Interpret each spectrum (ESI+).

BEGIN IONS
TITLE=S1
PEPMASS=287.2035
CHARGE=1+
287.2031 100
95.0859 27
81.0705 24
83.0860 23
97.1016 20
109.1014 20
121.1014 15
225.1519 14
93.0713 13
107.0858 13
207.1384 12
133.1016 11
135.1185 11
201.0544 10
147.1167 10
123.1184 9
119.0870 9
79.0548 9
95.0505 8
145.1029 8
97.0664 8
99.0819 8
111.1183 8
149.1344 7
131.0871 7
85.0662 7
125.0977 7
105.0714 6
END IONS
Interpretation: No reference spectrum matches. Tentative formulas, best first: C16H31O2S+ (score 0.56, explains 56%). Under C16H31O2S+: fragments: 147.1167 C11H15+, 133.1016 C10H13+, 121.1014 C9H13+, 109.1014 C8H13+, 107.0858 C8H11+, 97.1016 C7H13+, 95.0859 C7H11+, 83.0860 C6H11+, 81.0705 C6H9+, 79.0548 C6H7+. tR 280 s.

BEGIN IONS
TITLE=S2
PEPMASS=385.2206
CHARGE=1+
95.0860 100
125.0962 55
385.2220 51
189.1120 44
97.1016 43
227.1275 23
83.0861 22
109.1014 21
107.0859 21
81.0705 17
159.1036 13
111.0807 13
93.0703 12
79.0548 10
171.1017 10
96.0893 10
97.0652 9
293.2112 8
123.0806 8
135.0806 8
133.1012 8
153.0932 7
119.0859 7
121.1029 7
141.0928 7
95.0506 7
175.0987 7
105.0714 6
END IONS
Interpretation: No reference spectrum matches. Tentative formulas, best first: C20H33O7+ (score 0.34, explains 92%). Fragments with one fitting formula: 171.1017 C9H15O3+, 133.1012 C10H13+, 119.0859 C9H11+, 111.0807 C7H11O+, 109.1014 C8H13+, 107.0859 C8H11+, 97.1016 C7H13+, 97.0652 C6H9O+, 95.0860 C7H11+, 93.0703 C7H9+, 83.0861 C6H11+, 81.0705 C6H9+, 79.0548 C6H7+. tR 294 s.

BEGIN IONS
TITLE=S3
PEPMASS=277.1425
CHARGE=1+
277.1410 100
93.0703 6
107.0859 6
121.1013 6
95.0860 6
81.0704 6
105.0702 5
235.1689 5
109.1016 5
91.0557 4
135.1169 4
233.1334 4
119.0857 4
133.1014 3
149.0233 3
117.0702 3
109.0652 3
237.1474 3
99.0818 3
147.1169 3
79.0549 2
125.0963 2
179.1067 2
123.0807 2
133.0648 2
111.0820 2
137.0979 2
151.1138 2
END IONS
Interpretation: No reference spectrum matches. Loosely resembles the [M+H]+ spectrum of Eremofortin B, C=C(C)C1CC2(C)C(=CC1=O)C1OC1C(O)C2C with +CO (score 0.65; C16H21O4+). Tentative formulas, best first: C16H21O4+ (score 0.12, explains 72%). Fragments with one fitting formula: 147.1169 C11H15+, 135.1169 C10H15+, 133.1014 C10H13+, 121.1013 C9H13+, 119.0857 C9H11+, 117.0702 C9H9+, 109.1016 C8H13+, 109.0652 C7H9O+, 107.0859 C8H11+, 105.0702 C8H9+, 95.0860 C7H11+, 93.0703 C7H9+, 81.0704 C6H9+. tR 280 s.

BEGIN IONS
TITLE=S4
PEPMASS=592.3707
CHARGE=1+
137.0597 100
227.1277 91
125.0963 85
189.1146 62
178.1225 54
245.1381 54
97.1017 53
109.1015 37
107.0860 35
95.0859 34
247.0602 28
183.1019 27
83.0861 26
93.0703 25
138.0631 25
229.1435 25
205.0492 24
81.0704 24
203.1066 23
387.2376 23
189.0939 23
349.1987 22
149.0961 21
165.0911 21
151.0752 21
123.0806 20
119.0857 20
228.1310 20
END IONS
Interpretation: Best ion formula, uncertain: C29H54NO11+. tR 293 s.
Peak assignments: 81.0704: C6H9+; 83.0861: C6H11+; 93.0703: C7H9+; 95.0859: C7H11+; 97.1017: C7H13+; 107.0860: C8H11+; 109.1015: C8H13+; 119.0857: C9H11+; 137.0597: C8H9O2+; 149.0961: C10H13O+; 151.0752: C9H11O2+; 165.0911: C10H13O2+; 178.1225: C11H16NO+; 183.1019: C10H15O3+; 189.1146: C12H15NO+•; 203.1066: C13H15O2+; 205.0492: C11H9O4+; 227.1277: C12H19O4+; 229.1435: C12H21O4+; 245.1381: C12H21O5+; 247.0602: C13H11O5+; 387.2376: C20H35O7+

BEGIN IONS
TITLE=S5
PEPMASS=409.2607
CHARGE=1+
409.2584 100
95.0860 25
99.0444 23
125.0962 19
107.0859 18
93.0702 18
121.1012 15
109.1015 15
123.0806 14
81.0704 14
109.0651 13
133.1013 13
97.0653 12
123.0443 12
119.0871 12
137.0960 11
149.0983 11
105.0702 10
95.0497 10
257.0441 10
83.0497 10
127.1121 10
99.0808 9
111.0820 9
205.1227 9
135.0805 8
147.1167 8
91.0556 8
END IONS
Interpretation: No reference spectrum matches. No formula scored well. Fragments with one fitting formula: 147.1167 C11H15+, 137.0960 C9H13O+, 133.1013 C10H13+, 127.1121 C8H15O+, 123.0443 C7H7O2+, 121.1012 C9H13+, 109.1015 C8H13+, 109.0651 C7H9O+, 107.0859 C8H11+, 105.0702 C8H9+, 99.0808 C6H11O+, 99.0444 C5H7O2+, 97.0653 C6H9O+, 95.0860 C7H11+, 95.0497 C6H7O+, 93.0702 C7H9+, 83.0497 C5H7O+, 81.0704 C6H9+. tR 278 s.

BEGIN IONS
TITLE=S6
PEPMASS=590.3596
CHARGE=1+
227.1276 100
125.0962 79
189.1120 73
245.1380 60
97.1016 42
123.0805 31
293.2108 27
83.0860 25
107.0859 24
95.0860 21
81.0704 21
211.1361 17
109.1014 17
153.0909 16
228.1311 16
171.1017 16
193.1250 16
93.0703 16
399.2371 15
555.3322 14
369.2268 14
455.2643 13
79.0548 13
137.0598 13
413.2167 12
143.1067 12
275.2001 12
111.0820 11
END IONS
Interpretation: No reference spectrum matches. No formula scored well. Fragments with one fitting formula: 171.1017 C9H15O3+, 143.1067 C8H15O2+, 109.1014 C8H13+, 107.0859 C8H11+, 97.1016 C7H13+, 95.0860 C7H11+, 93.0703 C7H9+, 83.0860 C6H11+, 81.0704 C6H9+, 79.0548 C6H7+. tR 284 s.

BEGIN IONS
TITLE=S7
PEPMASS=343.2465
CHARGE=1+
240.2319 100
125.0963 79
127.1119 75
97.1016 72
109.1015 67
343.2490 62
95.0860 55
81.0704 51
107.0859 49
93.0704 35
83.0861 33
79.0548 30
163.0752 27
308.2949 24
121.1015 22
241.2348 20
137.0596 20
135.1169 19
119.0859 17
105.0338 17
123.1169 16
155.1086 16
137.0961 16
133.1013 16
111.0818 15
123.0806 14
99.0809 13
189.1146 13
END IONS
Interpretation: Best ion formula, uncertain: C19H35O5+. This ion alone may not settle the call. tR 299 s.
Peak assignments: 79.0548: C6H7+; 81.0704: C6H9+; 83.0861: C6H11+; 93.0704: C7H9+; 95.0860: C7H11+; 97.1016: C7H13+; 99.0809: C6H11O+; 105.0338: C7H5O+; 107.0859: C8H11+; 109.1015: C8H13+; 119.0859: C9H11+; 121.1015: C9H13+; 123.1169: C9H15+; 127.1119: C8H15O+; 133.1013: C10H13+; 135.1169: C10H15+; 137.0596: C8H9O2+; 137.0961: C9H13O+; 163.0752: C10H11O2+; 343.2490: C19H35O5+ precursor

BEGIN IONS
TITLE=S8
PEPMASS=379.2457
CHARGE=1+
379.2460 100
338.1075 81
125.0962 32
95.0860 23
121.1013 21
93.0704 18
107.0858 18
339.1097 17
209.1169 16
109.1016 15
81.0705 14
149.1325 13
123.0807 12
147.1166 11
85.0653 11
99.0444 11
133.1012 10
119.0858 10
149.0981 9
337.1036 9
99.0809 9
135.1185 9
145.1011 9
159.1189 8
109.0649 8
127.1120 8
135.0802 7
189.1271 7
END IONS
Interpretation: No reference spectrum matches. No formula scored well. Fragments with one fitting formula: 149.1325 C11H17+, 147.1166 C11H15+, 145.1011 C11H13+, 133.1012 C10H13+, 127.1120 C8H15O+, 121.1013 C9H13+, 119.0858 C9H11+, 109.1016 C8H13+, 109.0649 C7H9O+, 107.0858 C8H11+, 99.0809 C6H11O+, 99.0444 C5H7O2+, 95.0860 C7H11+, 93.0704 C7H9+, 85.0653 C5H9O+, 81.0705 C6H9+. tR 301 s.

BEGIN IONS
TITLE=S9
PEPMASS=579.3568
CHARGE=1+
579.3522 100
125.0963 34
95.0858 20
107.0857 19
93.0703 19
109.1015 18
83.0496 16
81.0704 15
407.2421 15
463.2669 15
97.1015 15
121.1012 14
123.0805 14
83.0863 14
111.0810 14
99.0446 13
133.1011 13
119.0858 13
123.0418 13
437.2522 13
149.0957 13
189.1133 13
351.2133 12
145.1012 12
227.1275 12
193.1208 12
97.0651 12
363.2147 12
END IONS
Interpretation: Best ion formula, uncertain: C28H52NO11+. What was isolated is the M+1 isotope of that ion. tR 275 s.

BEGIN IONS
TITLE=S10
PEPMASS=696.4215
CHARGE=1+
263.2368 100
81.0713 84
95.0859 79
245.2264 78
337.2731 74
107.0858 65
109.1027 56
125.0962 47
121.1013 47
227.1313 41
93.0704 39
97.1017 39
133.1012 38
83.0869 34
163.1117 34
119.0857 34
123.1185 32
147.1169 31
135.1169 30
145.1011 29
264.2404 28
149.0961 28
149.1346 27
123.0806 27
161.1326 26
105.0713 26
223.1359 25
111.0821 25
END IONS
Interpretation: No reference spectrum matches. No formula scored well. Fragments with one fitting formula: 163.1117 C11H15O+, 161.1326 C12H17+, 149.0961 C10H13O+, 147.1169 C11H15+, 145.1011 C11H13+, 135.1169 C10H15+, 133.1012 C10H13+, 121.1013 C9H13+, 119.0857 C9H11+, 107.0858 C8H11+, 97.1017 C7H13+, 95.0859 C7H11+, 93.0704 C7H9+. tR 301 s.

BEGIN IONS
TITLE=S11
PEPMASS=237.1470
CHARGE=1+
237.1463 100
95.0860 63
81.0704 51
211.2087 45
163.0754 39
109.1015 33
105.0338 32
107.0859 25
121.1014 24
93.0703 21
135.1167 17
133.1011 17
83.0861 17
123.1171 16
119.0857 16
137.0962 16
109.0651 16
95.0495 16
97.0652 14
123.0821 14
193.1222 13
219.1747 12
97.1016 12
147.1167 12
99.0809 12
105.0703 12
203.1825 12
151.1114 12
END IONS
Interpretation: Best ion formula, uncertain: C12H22NaO3+. tR 280 s.
Peak assignments: 81.0704: C6H9+; 83.0861: C6H11+; 93.0703: C7H9+; 95.0495: C6H7O+; 95.0860: C7H11+; 97.0652: C6H9O+; 97.1016: C7H13+; 99.0809: C6H11O+; 105.0703: C8H9+; 107.0859: C8H11+; 109.0651: C7H9O+; 109.1015: C8H13+; 119.0857: C9H11+; 121.1014: C9H13+; 123.1171: C9H15+; 133.1011: C10H13+; 135.1167: C10H15+; 137.0962: C9H13O+; 147.1167: C11H15+ (CH7NaO3 lost); 151.1114: C10H15O+ (C2H7NaO2 lost); 237.1463: C12H22NaO3+ precursor

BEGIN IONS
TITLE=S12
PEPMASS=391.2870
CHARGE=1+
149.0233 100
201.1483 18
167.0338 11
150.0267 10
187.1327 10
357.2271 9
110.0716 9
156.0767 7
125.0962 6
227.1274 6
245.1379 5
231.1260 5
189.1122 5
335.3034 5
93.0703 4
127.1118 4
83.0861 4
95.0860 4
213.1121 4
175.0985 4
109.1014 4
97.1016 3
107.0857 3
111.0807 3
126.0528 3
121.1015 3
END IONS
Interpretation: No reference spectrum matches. Tentative formulas, best first: C21H43O4S+ (score 0.08, explains 61%). Fragments with one fitting formula: 156.0767 C6H10N3O2+, 110.0716 C5H8N3+. tR 293 s.

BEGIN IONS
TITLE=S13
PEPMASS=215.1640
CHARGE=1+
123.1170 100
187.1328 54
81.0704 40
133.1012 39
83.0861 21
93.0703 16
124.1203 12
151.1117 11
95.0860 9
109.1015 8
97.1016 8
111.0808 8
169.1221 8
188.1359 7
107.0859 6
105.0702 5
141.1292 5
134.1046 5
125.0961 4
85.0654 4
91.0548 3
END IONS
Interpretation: Tentatively ethyl 9-oxodecanoate, CCOC(=O)CCCCCCCC(C)=O or a related isomer (C12H22O3, [M+H]+). Class: Fatty Acyls. tR 281 s.
Peak assignments: 81.0704: C6H9+; 83.0861: C6H11+; 93.0703: C7H9+; 95.0860: C7H11+; 97.1016: C7H13+; 105.0702: C8H9+; 107.0859: C8H11+; 109.1015: C8H13+; 111.0808: C7H11O+; 123.1170: C9H15+ (C3H8O3 lost); 133.1012: C10H13+ (C2H10O3 lost); 151.1117: C10H15O+ (C2H8O2 lost); 169.1221: C10H17O2+ (C2H6O lost); 187.1328: C10H19O3+ (C2H4 lost)
Ranked candidates for C12H22O3 [M+H]+: ethyl 9-oxodecanoate, CCOC(=O)CCCCCCCC(C)=O, p=43%; something else, p=57%

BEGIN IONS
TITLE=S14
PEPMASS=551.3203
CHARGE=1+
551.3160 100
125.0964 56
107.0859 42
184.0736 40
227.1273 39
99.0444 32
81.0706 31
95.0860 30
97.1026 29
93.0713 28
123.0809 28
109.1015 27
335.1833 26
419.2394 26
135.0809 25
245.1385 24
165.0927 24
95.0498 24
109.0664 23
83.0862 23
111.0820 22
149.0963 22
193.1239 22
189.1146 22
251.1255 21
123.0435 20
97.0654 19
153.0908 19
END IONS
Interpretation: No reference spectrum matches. No formula scored well. Fragments with one fitting formula: 149.0963 C10H13O+, 109.1015 C8H13+, 107.0859 C8H11+, 99.0444 C5H7O2+, 97.0654 C6H9O+, 95.0860 C7H11+, 95.0498 C6H7O+. tR 275 s.

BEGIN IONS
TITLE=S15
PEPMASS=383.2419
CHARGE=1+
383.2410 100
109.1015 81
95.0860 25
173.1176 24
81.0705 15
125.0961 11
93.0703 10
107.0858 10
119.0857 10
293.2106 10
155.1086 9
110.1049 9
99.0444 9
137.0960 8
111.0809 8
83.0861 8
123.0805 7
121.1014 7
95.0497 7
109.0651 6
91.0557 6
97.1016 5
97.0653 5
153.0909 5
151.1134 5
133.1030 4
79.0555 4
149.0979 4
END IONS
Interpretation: Best ion formula, uncertain: C21H35O6+. tR 290 s.
Peak assignments: 81.0705: C6H9+; 83.0861: C6H11+; 93.0703: C7H9+; 95.0497: C6H7O+; 95.0860: C7H11+; 97.0653: C6H9O+; 97.1016: C7H13+; 99.0444: C5H7O2+; 107.0858: C8H11+; 109.0651: C7H9O+; 109.1015: C8H13+; 111.0809: C7H11O+; 119.0857: C9H11+; 121.1014: C9H13+; 137.0960: C9H13O+; 153.0909: C9H13O2+; 173.1176: C9H17O3+; 293.2106: C18H29O3+ (C3H6O3 lost); 383.2410: C21H35O6+ precursor

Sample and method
Organism or sample type: Homo sapiens
Mass spectrometer: Q Exactive
Study design: Skin and clothing surfaces of volunteers were swabbed to map the chemicals found on the body and belongings. Samples from head, hands, face, pants and shoes were collected from several volunteers and analyzed by untargeted MS/MS.
Preparation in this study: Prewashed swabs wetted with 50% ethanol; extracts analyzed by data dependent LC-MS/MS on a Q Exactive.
Extract: 50% ethanol swab
Material: skin and surface swab
Project: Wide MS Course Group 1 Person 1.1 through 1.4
